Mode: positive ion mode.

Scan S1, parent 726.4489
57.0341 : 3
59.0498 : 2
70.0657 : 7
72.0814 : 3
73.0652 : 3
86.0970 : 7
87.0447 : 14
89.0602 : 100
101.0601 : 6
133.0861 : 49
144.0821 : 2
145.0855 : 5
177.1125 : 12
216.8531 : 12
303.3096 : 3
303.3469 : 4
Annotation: C31H68NO17+; most likely C31H64O17 as [M+NH4]+. No structure assigned. Confidence 0.79. It comes off at 318 s.
Structure candidates for C31H64O17 [M+NH4]+, most likely first: 0.07 OCCOCCOCCOCCOCCOCCOCCOCC(O)COCCOCCOCCOCCOCCOCCOCCO (in silico) | 0.03 OCCOCCOCCOCCOCCOCCOCCOCCOCC(O)COCCOCCOCCOCCOCCOCCO (in silico) | 0.90 something else
Annotated peaks: 87.0447 = C4H7O2+ | 89.0602 = C4H9O2+ | 101.0601 = C5H9O2+ | 133.0861 = C6H13O3+ | 145.0855 = C7H13O3+ | 177.1125 = C8H17O4+

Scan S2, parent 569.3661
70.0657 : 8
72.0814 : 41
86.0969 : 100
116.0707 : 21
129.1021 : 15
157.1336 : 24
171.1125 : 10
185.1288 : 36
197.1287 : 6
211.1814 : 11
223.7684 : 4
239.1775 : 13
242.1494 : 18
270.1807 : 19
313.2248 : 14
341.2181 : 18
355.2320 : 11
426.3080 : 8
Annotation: Small ions: 157.1336 C8H17N2O+, 116.0707 C5H10NO2+, 86.0969 C5H12N+, 72.0814 C4H10N+, 70.0657 C4H8N+. Often a marker: 86.0969 (leucine or isoleucine immonium); isomers are possible. It comes off at 318 s.

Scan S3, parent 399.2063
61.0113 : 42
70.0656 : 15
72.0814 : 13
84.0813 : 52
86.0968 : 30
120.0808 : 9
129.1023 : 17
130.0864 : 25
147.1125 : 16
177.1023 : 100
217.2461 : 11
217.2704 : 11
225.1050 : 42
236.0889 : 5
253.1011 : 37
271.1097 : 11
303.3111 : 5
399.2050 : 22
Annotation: Candidate ion formulas, none certain: C18H31N4O4S+ (69% of fragment height). Small ions: 130.0864 C6H12NO2+, 129.1023 C6H13N2O+, 120.0808 C8H10N+, 86.0968 C5H12N+, 84.0813 C5H10N+, 72.0814 C4H10N+, 70.0656 C4H8N+. Often a marker: 86.0968 (leucine or isoleucine immonium), 84.0813 (lysine or pipecolate immonium), 70.0656 (proline immonium); isomers are possible. It comes off at 307 s.

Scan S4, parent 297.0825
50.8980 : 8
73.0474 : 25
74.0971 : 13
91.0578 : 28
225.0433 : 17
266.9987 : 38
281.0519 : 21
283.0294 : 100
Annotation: Reads as iron adduct ion (FeC10H25O4S+). Confidence 0.68. It comes off at 321 s.

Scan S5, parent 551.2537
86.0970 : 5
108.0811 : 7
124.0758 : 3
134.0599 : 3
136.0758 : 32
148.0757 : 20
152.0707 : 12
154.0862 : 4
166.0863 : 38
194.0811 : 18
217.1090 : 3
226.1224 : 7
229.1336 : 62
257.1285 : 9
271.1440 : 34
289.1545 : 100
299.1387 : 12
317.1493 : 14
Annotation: Small ions: 152.0707 C8H10NO2+, 148.0757 C9H10NO+, 136.0758 C8H10NO+, 108.0811 C7H10N+. Often a marker: 136.0758 (tyrosine immonium); isomers are possible. It comes off at 326 s.

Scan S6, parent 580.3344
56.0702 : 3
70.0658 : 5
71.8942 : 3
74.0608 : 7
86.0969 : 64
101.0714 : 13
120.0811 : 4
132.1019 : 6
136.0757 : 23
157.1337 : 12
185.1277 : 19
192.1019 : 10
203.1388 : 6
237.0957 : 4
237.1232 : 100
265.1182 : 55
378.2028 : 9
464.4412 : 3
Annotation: Small ions: 157.1337 C8H17N2O+, 136.0757 C8H10NO+, 132.1019 C6H14NO2+, 101.0714 C4H9N2O+, 86.0969 C5H12N+. Often a marker: 136.0757 (tyrosine immonium), 86.0969 (leucine or isoleucine immonium); isomers are possible. It comes off at 327 s.

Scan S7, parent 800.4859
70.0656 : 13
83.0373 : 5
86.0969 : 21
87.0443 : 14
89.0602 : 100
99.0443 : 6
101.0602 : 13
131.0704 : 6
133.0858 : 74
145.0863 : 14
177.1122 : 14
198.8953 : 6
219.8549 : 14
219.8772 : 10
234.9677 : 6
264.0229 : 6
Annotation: Ion formula probably C34H74NO19+. Confidence 0.85. It comes off at 313 s.
Annotated peaks: 87.0443 = C4H7O2+ | 89.0602 = C4H9O2+ | 99.0443 = C5H7O2+ | 101.0602 = C5H9O2+ | 131.0704 = C6H11O3+ | 133.0858 = C6H13O3+ | 145.0863 = C7H13O3+ | 177.1122 = C8H17O4+

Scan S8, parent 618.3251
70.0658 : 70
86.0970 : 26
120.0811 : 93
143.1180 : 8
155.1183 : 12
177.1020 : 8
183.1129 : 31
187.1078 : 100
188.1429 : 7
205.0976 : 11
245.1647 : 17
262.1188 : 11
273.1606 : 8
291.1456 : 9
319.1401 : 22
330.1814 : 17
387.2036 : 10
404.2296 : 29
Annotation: Small ions: 155.1183 C8H15N2O+, 143.1180 C7H15N2O+, 120.0811 C8H10N+, 86.0970 C5H12N+, 70.0658 C4H8N+. Often a marker: 120.0811 (phenylalanine immonium), 86.0970 (leucine or isoleucine immonium), 70.0658 (proline immonium); isomers are possible. It comes off at 309 s.

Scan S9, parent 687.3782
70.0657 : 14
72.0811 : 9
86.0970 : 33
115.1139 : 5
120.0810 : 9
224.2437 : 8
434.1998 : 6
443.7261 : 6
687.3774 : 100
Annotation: Small ions: 120.0810 C8H10N+, 86.0970 C5H12N+, 72.0811 C4H10N+, 70.0657 C4H8N+. Often a marker: 120.0810 (phenylalanine immonium), 86.0970 (leucine or isoleucine immonium), 70.0657 (proline immonium); isomers are possible. It comes off at 315 s.

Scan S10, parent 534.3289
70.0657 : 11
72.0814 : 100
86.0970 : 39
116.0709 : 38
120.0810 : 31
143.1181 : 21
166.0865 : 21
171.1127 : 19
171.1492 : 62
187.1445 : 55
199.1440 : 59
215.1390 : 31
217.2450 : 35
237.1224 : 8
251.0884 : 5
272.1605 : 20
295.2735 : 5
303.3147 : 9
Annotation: Small ions: 171.1492 C9H19N2O+, 143.1181 C7H15N2O+, 120.0810 C8H10N+, 116.0709 C5H10NO2+, 86.0970 C5H12N+, 72.0814 C4H10N+, 70.0657 C4H8N+. Often a marker: 120.0810 (phenylalanine immonium), 86.0970 (leucine or isoleucine immonium); isomers are possible. It comes off at 318 s.

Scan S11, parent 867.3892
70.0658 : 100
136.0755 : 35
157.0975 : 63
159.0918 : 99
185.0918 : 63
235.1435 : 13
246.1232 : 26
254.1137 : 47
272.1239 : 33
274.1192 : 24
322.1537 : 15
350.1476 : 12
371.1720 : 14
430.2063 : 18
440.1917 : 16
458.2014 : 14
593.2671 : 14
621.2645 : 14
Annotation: Small ions: 159.0918 C10H11N2+, 157.0975 C7H13N2O2+, 70.0658 C4H8N+. Often a marker: 159.0918 (tryptophan immonium), 70.0658 (proline immonium); isomers are possible. It comes off at 314 s.

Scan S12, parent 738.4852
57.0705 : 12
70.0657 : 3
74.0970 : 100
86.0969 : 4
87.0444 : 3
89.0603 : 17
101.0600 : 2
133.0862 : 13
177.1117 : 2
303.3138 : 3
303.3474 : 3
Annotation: Small ions: 133.0862 C6H13O3+, 89.0603 C4H9O2+, 74.0970 C4H12N+. Often a marker: 89.0603 (polyethylene glycol unit); isomers are possible. It comes off at 309 s.

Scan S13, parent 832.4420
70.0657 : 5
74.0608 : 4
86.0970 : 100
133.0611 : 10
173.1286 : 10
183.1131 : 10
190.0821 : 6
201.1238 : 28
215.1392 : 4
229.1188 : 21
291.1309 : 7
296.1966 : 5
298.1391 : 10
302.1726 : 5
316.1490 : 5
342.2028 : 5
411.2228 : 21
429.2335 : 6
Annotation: Small ions: 173.1286 C8H17N2O2+, 86.0970 C5H12N+. Often a marker: 86.0970 (leucine or isoleucine immonium); isomers are possible. It comes off at 311 s.

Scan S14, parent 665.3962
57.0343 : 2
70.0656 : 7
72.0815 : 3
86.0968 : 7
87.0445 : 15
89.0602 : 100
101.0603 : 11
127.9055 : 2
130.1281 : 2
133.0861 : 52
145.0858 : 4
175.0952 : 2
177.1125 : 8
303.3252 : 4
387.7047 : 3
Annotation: Ion formula probably C29H61O16+. Confidence 0.56. It comes off at 310 s.
Structure candidates for C29H60O16 [M+H]+, most likely first: 0.05 OCCOCCOCCOCCOCCOCCOCCOCC(O)COCCOCCOCCOCCOCCOCCO (in silico) | 0.03 OCCOCCOCCOCCOCCOCCOCCOCCOCCOCCOCCOCCOCCOCC(O)CO (in silico) | 0.03 OCCOCCOCCOCCOCCOCCOCCOCOCCOCCOCCOCCOCCOCCOCCO (in silico) | 0.89 something else
Annotated peaks: 87.0445 = C4H7O2+ | 89.0602 = C4H9O2+ | 101.0603 = C5H9O2+ | 133.0861 = C6H13O3+ | 177.1125 = C8H17O4+

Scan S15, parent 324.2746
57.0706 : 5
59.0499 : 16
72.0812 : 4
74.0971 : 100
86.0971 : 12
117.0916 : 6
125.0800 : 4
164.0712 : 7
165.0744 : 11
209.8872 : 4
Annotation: Ion formula probably C16H38NO5+. Confidence 0.66. It comes off at 308 s.
Annotated peaks: 57.0706 = C4H9+ | 59.0499 = C3H7O+ | 117.0916 = C6H13O2+

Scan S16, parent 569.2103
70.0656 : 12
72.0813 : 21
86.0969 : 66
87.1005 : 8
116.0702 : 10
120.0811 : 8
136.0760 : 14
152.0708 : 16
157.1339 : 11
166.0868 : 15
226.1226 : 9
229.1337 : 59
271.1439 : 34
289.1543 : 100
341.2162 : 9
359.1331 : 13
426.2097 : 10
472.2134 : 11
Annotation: Small ions: 166.0868 C9H12NO2+, 157.1339 C8H17N2O+, 152.0708 C8H10NO2+, 136.0760 C8H10NO+, 120.0811 C8H10N+, 86.0969 C5H12N+, 72.0813 C4H10N+, 70.0656 C4H8N+. Often a marker: 86.0969 (leucine or isoleucine immonium); isomers are possible. It comes off at 324 s.

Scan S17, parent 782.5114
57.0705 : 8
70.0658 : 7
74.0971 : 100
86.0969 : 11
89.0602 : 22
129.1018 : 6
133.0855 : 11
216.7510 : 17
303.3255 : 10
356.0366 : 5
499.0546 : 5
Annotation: Small ions: 89.0602 C4H9O2+, 86.0969 C5H12N+, 74.0971 C4H12N+. Often a marker: 89.0602 (polyethylene glycol unit); isomers are possible. It comes off at 319 s.

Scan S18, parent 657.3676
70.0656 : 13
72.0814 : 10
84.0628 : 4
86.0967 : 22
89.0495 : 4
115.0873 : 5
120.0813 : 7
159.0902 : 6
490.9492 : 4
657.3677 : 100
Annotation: Small ions: 120.0813 C8H10N+, 115.0873 C5H11N2O+, 86.0967 C5H12N+, 72.0814 C4H10N+, 70.0656 C4H8N+. Often a marker: 120.0813 (phenylalanine immonium), 86.0967 (leucine or isoleucine immonium), 70.0656 (proline immonium); isomers are possible. It comes off at 325 s.

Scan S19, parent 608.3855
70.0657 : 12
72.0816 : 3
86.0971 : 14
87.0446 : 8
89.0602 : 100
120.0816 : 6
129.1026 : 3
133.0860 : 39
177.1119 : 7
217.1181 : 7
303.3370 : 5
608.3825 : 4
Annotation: [M+NH4]+ of C26H54O14, probably HO-PEG13-OH, OCCOCCOCCOCCOCCOCCOCCOCCOCCOCCOCCOCCOCCO. Confidence 0.84. It comes off at 315 s.
Structure candidates for C26H54O14 [M+NH4]+, most likely first: 0.84 HO-PEG13-OH, OCCOCCOCCOCCOCCOCCOCCOCCOCCOCCOCCOCCOCCO | 0.16 something else
Annotated peaks: 87.0446 = C4H7O2+ | 89.0602 = C4H9O2+ | 133.0860 = C6H13O3+ | 177.1119 = C8H17O4+ | 608.3825 = precursor

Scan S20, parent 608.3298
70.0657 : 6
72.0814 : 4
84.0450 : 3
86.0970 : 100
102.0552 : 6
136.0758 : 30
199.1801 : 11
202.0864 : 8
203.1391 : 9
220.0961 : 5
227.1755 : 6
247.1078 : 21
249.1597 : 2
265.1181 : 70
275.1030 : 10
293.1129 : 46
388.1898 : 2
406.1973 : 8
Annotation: Small ions: 136.0758 C8H10NO+, 102.0552 C4H8NO2+, 86.0970 C5H12N+, 70.0657 C4H8N+. Often a marker: 136.0758 (tyrosine immonium), 86.0970 (leucine or isoleucine immonium); isomers are possible. It comes off at 306 s.

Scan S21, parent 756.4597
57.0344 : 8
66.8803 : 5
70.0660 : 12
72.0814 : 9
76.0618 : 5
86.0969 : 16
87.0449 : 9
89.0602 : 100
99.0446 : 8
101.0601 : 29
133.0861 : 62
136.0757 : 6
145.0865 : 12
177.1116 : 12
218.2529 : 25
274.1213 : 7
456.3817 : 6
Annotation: Small ions: 145.0865 C7H13O3+, 136.0757 C8H10NO+, 133.0861 C6H13O3+, 101.0601 C5H9O2+, 99.0446 C5H7O2+, 89.0602 C4H9O2+, 86.0969 C5H12N+, 72.0814 C4H10N+. Often a marker: 133.0861 (polyethylene glycol unit), 89.0602 (polyethylene glycol unit), 86.0969 (leucine or isoleucine immonium); isomers are possible. It comes off at 307 s.

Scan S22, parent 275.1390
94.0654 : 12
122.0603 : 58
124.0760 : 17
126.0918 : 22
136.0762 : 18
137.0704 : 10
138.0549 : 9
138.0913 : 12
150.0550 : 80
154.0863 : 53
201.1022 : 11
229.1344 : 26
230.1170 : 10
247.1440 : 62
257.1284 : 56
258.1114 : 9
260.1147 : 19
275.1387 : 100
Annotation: C15H19N2O3+; most likely C15H18N2O3 as [M+H]+. No structure assigned. Confidence 0.82. It comes off at 322 s.
Annotated peaks: 94.0654 = C6H8N+ | 122.0603 = C7H8NO+ | 124.0760 = C7H10NO+ | 126.0918 = C7H12NO+ | 136.0762 = C8H10NO+ | 137.0704 = C7H9N2O+ | 138.0549 = C7H8NO2+ | 138.0913 = C8H12NO+ | 150.0550 = C8H8NO2+ | 154.0863 = C8H12NO2+ | 201.1022 = C12H13N2O+ (loss of C3H6O2) | 229.1344 = C14H17N2O+ (loss of CH2O2) | 247.1440 = C14H19N2O2+ (loss of CO) | 257.1284 = C15H17N2O2+ (loss of H2O) | 275.1387 = precursor

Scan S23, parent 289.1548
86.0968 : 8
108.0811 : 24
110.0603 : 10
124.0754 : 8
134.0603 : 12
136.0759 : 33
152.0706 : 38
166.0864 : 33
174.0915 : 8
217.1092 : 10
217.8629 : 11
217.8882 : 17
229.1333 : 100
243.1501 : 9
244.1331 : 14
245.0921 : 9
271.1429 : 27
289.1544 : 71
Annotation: C16H21N2O3+; most likely C16H20N2O3 as [M+H]+. No structure assigned. Confidence 0.78. It comes off at 313 s.
Annotated peaks: 86.0968 = C5H12N+ | 108.0811 = C7H10N+ | 110.0603 = C6H8NO+ | 124.0754 = C7H10NO+ | 134.0603 = C8H8NO+ | 136.0759 = C8H10NO+ | 152.0706 = C8H10NO2+ | 166.0864 = C9H12NO2+ | 174.0915 = C11H12NO+ | 229.1333 = C14H17N2O+ (loss of C2H4O2) | 243.1501 = C15H19N2O+ (loss of CH2O2) | 244.1331 = C15H18NO2+ (loss of CH3NO) | 245.0921 = C13H13N2O3+ (loss of C3H8) | 289.1544 = precursor

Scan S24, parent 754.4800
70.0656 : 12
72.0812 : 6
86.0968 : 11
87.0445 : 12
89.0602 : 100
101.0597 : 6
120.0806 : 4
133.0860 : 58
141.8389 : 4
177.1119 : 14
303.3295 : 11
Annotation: Tentatively OCCCOCCOCCOCCOCCOCCOCCOCCOCCOCCOCCOCCOCCOCCOCCOCCO or a related isomer (C33H68O17, [M+NH4]+). Confidence 0.51. It comes off at 319 s.
Structure candidates for C33H68O17 [M+NH4]+, most likely first: 0.30 COCCOCCOCCOCCOCCOCCOCCOCCOCCOCCOCCOCCOCCOCCOCCOCCO | 0.04 OCCCOCCOCCOCCOCCOCCOCCOCCOCCOCCOCCOCCOCCOCCOCCOCCO | 0.66 something else
Annotated peaks: 87.0445 = C4H7O2+ | 89.0602 = C4H9O2+ | 101.0597 = C5H9O2+ | 133.0860 = C6H13O3+ | 177.1119 = C8H17O4+

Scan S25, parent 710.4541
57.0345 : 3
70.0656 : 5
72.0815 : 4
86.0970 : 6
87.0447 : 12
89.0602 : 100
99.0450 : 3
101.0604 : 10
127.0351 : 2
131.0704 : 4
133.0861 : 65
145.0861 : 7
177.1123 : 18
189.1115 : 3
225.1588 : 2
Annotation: C31H68NO16+; most likely C31H64O16 as [M+NH4]+. No structure assigned. Confidence 0.84. It comes off at 309 s.
Structure candidates for C31H64O16 [M+NH4]+, most likely first: 0.15 COCCOCCOCCOCCOCCOCCOCCOCCOCCOCCOCCOCCOCCOCCOCCO | 0.03 OCCOCCOCCOCCOCCOCCOCCCOCCOCCOCCOCCOCCOCCOCCOCCO (in silico) | 0.03 CC(COCCOCCOCCOCCOCCOCCOCCO)OCCOCCOCCOCCOCCOCCOCCO (in silico) | 0.03 OCCOCCOCCOCCOCCOCCOCCOCCCOCCOCCOCCOCCOCCOCCOCCO (in silico) | 0.76 something else
Annotated peaks: 87.0447 = C4H7O2+ | 89.0602 = C4H9O2+ | 101.0604 = C5H9O2+ | 133.0861 = C6H13O3+ | 145.0861 = C7H13O3+ | 177.1123 = C8H17O4+

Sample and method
Sample origin: Leptolyngbya boryana PCC 6306
Acquired on: Q Exactive HF
Material: culture supernatant
Extract: solid phase extraction
Setting: shaking flask culture
Data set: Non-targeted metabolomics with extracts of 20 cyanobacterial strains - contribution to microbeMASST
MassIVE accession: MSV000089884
